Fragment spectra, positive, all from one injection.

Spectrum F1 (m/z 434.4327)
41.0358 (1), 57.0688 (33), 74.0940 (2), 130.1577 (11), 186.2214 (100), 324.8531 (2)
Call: Fragments with one fitting formula: 130.1577 C8H20N+, 57.0688 C4H9+. tR 12.8 min.

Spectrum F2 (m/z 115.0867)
42.0335 (100, C2H4N+ (C3H7NO lost)), 57.0687 (6), 74.0594 (86, C3H8NO+ (C2H3N lost)), 74.1060 (2), 74.9444 (7), 115.0851 (41, precursor)
Call: Tentative composition C5H11N2O+. A better scan would help confirm this. tR 12.9 min.

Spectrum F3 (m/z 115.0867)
42.0331 (100, C2H4N+ (C3H7NO lost)), 74.0602 (84, C3H8NO+ (C2H3N lost)), 74.0901 (1), 115.0852 (18, precursor)
Call: Tentative composition C5H11N2O+. A better scan would help confirm this. tR 13.0 min.

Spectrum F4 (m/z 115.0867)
42.0333 (100, C2H4N+ (C3H7NO lost)), 43.0166 (16), 74.0591 (30, C3H8NO+ (C2H3N lost)), 74.1029 (2)
Call: Tentative composition C5H11N2O+. tR 13.0 min.

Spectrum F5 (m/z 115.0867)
42.0330 (100, C2H4N+ (C3H7NO lost)), 43.0168 (51, C2H3O+ (C3H8N2 lost)), 43.0481 (2), 57.0738 (9)
Call: Tentative composition C5H11N2O+. A better scan would help confirm this. tR 13.0 min.
Structure candidates for C5H12N2O2 [M+H-H2O]+, most likely first: Ornithine, NCCCC(N)C(=O)O, p=0.11; something else, p=0.89

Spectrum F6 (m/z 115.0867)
42.0334 (100, C2H4N+ (C3H7NO lost)), 74.0597 (32, C3H8NO+ (C2H3N lost)), 115.0848 (19)
Call: Tentative composition C5H11N2O+. A better scan would help confirm this. tR 12.8 min.

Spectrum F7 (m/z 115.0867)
42.0328 (100, C2H4N+ (C3H7NO lost)), 74.0590 (69, C3H8NO+ (C2H3N lost)), 74.1059 (3), 115.0853 (52, precursor)
Call: Tentative composition C5H11N2O+. A better scan would help confirm this. tR 12.8 min.

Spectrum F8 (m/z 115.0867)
42.0330 (63, C2H4N+ (C3H7NO lost)), 74.0590 (100, C3H8NO+ (C2H3N lost)), 74.0940 (1), 115.0873 (20, precursor)
Call: The ion is C5H11N2O+. A better scan would help confirm this. tR 13.0 min.

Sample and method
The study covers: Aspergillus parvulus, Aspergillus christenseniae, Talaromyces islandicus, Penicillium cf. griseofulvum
Instrument: 6545 Q-TOF LC/MS
Title: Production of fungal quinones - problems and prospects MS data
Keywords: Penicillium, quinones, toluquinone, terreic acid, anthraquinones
